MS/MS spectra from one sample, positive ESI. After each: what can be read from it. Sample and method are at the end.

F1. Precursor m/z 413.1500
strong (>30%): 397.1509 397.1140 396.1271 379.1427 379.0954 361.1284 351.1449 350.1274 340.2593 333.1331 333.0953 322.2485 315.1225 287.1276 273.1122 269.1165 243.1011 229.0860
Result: Likely metal adduct ion. Confidence 0.57. Eluted at 218 s.

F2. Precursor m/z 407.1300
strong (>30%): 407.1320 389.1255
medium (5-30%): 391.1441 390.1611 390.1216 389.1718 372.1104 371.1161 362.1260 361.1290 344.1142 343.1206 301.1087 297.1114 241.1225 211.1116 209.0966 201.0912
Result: Ion formula probably C18H24NaO9+. A better scan would help confirm this. Eluted at 213 s.

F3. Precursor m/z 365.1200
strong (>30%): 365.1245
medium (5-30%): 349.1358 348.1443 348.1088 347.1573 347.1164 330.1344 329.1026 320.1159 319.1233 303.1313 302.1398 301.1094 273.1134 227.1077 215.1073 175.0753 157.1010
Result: Probably not a sample metabolite as such: calcium adduct ion, CaC16H25N2O3S+. Confidence 0.51. Eluted at 208 s.

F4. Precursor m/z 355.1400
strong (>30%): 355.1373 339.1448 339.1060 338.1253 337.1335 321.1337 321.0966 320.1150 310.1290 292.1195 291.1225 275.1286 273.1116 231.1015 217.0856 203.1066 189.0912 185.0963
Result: Likely metal adduct ion. Confidence 0.67. Eluted at 217 s.

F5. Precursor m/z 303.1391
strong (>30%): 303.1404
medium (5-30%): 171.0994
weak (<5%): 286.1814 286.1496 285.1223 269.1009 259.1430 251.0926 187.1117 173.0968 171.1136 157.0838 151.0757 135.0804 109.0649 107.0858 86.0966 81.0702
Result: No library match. Formula: undetermined. Small ions: 107.0858 C8H11+, 86.0966 C5H12N+, 81.0702 C6H9+. Eluted at 203 s.

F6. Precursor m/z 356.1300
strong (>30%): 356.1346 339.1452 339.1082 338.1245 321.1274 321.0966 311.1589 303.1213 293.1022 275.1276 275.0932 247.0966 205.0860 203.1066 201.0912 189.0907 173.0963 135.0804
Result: Likely metal adduct ion. Confidence 0.65. Eluted at 199 s.

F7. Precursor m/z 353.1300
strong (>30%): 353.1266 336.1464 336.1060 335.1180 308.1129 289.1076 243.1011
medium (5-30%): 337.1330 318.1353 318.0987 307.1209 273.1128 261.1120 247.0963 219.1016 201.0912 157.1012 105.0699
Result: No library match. Formula: undetermined. Small ions: 157.1012 C12H13+, 105.0699 C8H9+. Eluted at 203 s.

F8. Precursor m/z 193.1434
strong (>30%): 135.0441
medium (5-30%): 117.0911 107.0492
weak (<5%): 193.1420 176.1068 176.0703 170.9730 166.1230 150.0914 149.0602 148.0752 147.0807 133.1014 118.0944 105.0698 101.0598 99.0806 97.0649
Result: C9H21O4+; most likely C9H20O4 as [M+H]+. No structure assigned. Some main peaks are unassigned, so the spectrum may be mixed. Eluted at 209 s.

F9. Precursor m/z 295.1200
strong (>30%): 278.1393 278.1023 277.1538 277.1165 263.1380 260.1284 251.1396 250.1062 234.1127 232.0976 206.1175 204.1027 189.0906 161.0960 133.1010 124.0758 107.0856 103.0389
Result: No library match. Formula: undetermined. Small ions: 133.1010 C10H13+, 107.0856 C8H11+, 103.0389 C4H7O3+. Eluted at 205 s.

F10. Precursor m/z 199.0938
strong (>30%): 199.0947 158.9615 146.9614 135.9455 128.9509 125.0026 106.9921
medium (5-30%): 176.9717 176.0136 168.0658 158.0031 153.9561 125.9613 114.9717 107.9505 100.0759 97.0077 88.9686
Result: Ion formula probably C8H16NaO4+. This spectrum alone may not be enough to confirm it. Some main peaks are unassigned, so the spectrum may be mixed. Eluted at 222 s.

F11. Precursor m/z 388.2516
strong (>30%): 133.0860 [C6H13O3+ (piece *CCOCCOCCO)] 89.0599 [C4H9O2+ (piece *CCOCCO)]
medium (5-30%): 372.2331 371.2281 [C16H35O9+ loss of NH3] 371.1230 353.1239 335.1123 325.1281 307.1172 290.1109 289.1071 219.1019 205.0863 [C12H13O3+] 201.0912 [C13H13O2+] 177.1124 [C8H17O4+ (piece *CCOCCOCCOCCO)] 173.0960 [C12H13O+] 90.0634 87.0442 [C4H7O2+]
Result: [M+NH4]+ of C16H34O9, probably Octaethylene glycol, OCCOCCOCCOCCOCCOCCOCCOCCO. Likely class: Organooxygen compounds. A better scan would help confirm this. Confidence 0.79. Eluted at 210 s.
Chance of each structure for C16H34O9 [M+NH4]+: Octaethylene glycol, OCCOCCOCCOCCOCCOCCOCCOCCO: 0.79 | not listed: 0.21

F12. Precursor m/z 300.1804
strong (>30%): 300.1799 [precursor] 268.1543 [C14H22NO4+ loss of CH4O]
medium (5-30%): 269.1574 208.1334 [C12H18NO2+ loss of C3H8O3] 116.1070 [C6H14NO+] 86.0975 [C5H12N+]
weak (<5%): 283.1148 282.1697 [C15H24NO4+ loss of H2O] 265.1071 209.1387 190.1227 180.1379 162.1290 153.0556 151.0390 [C8H7O3+] 136.0395 109.0659 81.0711
Result: The ion is C15H26NO5+. A better scan would help confirm this. Confidence 0.96. Eluted at 222 s.

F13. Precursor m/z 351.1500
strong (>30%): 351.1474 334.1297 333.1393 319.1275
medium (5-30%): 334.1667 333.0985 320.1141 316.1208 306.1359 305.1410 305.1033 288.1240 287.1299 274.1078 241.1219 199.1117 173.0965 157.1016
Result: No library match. Formula: undetermined. Neutral losses: H2O to 333.1393. Small ions: 157.1016 C12H13+. Eluted at 221 s.

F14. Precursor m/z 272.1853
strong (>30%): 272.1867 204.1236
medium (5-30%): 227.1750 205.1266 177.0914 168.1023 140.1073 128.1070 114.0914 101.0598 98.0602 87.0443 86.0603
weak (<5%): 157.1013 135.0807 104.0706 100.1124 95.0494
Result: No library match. Candidate ion formulas, none certain: C14H26NO4+ (score 0.49, explains 86%). Neutral losses: C5H8 to 204.1236. Small ions: 87.0443 C4H7O2+, 86.0603 C4H8NO+. Eluted at 208 s.

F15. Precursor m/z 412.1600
strong (>30%): 412.1611 [precursor] 396.1338 395.1356 [C19H23O9+ loss of NH3] 377.1241 [C19H21O8+ loss of H2O + NH3] 367.1423 359.1122 [C19H19O7+ loss of 2 H2O + NH3] 349.1303 [C18H21O7+ loss of CH5NO2] 331.1178 [C18H19O6+ loss of CH7NO3] 313.1068 [C18H17O5+ loss of CH9NO4] 303.1225 [C17H19O5+] 289.1078 [C16H17O5+] 285.1114 [C17H17O4+] 257.1176 [C16H17O3+] 243.1013 [C15H15O3+] 201.0909 [C13H13O2+]
medium (5-30%): 335.1150 [C17H19O7+ loss of C2H7NO2] 271.0968 [C16H15O4+] 159.0804 [C11H11O+]
Result: C19H26NO9+; most likely C19H22O9 as [M+NH4]+. No structure assigned. Confidence 0.89. Eluted at 205 s.

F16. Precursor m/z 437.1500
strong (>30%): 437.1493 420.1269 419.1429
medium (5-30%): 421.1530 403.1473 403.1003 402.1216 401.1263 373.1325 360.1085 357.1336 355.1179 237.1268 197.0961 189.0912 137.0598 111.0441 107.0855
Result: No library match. Candidate ion formulas, none certain: C22H26N2NaO4S+ (score 0.26, explains 85%). Neutral losses: CH2O2 + H2O to 373.1325. Small ions: 107.0855 C8H11+. Eluted at 202 s.

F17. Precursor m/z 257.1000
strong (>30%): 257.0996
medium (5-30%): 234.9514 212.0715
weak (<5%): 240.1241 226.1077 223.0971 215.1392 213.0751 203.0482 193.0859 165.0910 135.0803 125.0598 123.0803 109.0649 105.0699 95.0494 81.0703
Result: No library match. Formula: undetermined. Small ions: 105.0699 C8H9+, 81.0703 C6H9+. Eluted at 212 s.

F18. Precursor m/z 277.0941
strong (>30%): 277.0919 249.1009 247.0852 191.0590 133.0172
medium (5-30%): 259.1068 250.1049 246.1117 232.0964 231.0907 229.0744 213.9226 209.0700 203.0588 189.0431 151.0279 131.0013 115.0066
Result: Probably not a sample metabolite as such: calcium adduct ion, CaC10H21O6+. Confidence 0.95. Eluted at 204 s.

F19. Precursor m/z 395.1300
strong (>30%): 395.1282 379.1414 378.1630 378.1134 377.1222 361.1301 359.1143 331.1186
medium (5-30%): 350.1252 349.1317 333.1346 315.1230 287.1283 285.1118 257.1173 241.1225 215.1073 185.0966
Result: Likely metal adduct ion. Confidence 0.71. Eluted at 223 s.

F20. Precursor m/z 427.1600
strong (>30%): 427.1578 [precursor] 411.1253 393.1572 393.1132 392.1370 375.1452 375.1059 [C19H19O8+ loss of CH8O2] 365.1230 [C18H21O8+ loss of C2H6O2] 363.1090 [C18H19O8+ loss of C2H8O2] 347.1126 [C18H19O7+ loss of C2H8O3] 329.1394 [C19H21O5+ loss of CH6O5] 329.1005 [C18H17O6+ loss of C2H10O4] 319.1176 [C17H19O6+] 301.1066 [C17H17O5+] 285.1119 [C17H17O4+] 227.1067 [C15H15O2+]
medium (5-30%): 345.1328 [C19H21O6+ loss of CH6O4] 255.1010
Result: Ion formula probably C20H27O10+. Another ion of the same compound would help confirm this. Confidence 0.59. Eluted at 217 s.

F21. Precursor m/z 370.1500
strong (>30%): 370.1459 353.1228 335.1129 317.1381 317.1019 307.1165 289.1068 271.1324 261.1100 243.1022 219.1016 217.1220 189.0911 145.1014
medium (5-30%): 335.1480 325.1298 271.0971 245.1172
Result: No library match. Candidate ion formulas, none certain: C17H24NO8+ (score 0.70, explains 82%). Assuming C17H24NO8+: peaks explained: 353.1228 C17H21O8+, 335.1129 C17H19O7+, 325.1298 C16H21O7+, 317.1019 C17H17O6+, 307.1165 C16H19O6+, 289.1068 C16H17O5+, 271.0971 C16H15O4+, 245.1172 C15H17O3+, 243.1022 C15H15O3+, 219.1016 C13H15O3+, 217.1220 C14H17O2+, 189.0911 C12H13O2+, 145.1014 C11H13+. Neutral losses: NH3 to 353.1228, H2O + NH3 to 335.1129, CH3NO to 325.1298. Eluted at 220 s.

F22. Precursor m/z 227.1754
strong (>30%): 227.1754 [precursor] 209.1650 [C12H21N2O+ loss of H2O] 100.1121 [C6H14N+]
medium (5-30%): 181.9510 163.9405 101.1153
weak (<5%): 210.1687 210.1115 196.0953 186.9563 167.0703 146.9609 139.0751 128.9508 123.0802 109.0644 96.0806 83.0856 [C6H11+]
Result: C12H23N2O2+; most likely C12H22N2O2 as [M+H]+. No structure assigned. Confidence 0.80. Eluted at 199 s.
Chance of each structure for C12H22N2O2 [M+H]+: 1,8-diazacyclotetradecane-2,7-dione, O=C1CCCCC(=O)NCCCCCCN1: 0.51 | not listed: 0.49

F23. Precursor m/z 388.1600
strong (>30%): 353.1236 [C17H21O8+ loss of H2O + NH3] 343.2678 335.1122 [C17H19O7+ loss of 2 H2O + NH3] 307.1171 [C16H19O6+ loss of CH7NO3] 289.1065 [C16H17O5+ loss of CH9NO4] 261.1125 [C15H17O4+] 219.1018 [C13H15O3+]
medium (5-30%): 371.1245 353.1605 353.0856 335.1492 325.1250 245.1172 [C15H17O3+] 201.0912 [C13H13O2+] 177.0912 [C11H13O2+] 151.0764 [C9H11O2+] 149.0598 [C9H9O2+] 135.0807 [C9H11O+]
Result: C17H26NO9+; most likely C17H22O9 as [M+NH4]+. No structure assigned. A better scan would help confirm this. Confidence 0.88. Eluted at 223 s.

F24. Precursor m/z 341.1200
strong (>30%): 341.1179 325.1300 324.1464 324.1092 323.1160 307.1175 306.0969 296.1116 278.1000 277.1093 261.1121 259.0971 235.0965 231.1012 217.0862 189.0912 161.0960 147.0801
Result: Probably not a sample metabolite as such: calcium adduct ion, CaC14H25N2O3S+. Confidence 0.54. Eluted at 199 s.

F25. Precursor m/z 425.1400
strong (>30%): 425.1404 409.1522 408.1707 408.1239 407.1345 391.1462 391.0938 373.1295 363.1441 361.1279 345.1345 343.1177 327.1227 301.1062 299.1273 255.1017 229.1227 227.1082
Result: Likely metal adduct ion. Confidence 0.62. Eluted at 217 s.

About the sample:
Source given for the study: environmental samples
MS platform: Q Exactive
Preparation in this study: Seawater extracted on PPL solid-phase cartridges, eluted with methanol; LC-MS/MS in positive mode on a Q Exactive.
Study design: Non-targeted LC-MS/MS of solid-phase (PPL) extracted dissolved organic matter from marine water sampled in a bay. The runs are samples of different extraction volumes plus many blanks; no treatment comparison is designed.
Extract: PPL solid-phase extraction
Method: positive mode
Material: seawater dissolved organic matter
Data set: Marine DOM Hawaii K-Bay Survey
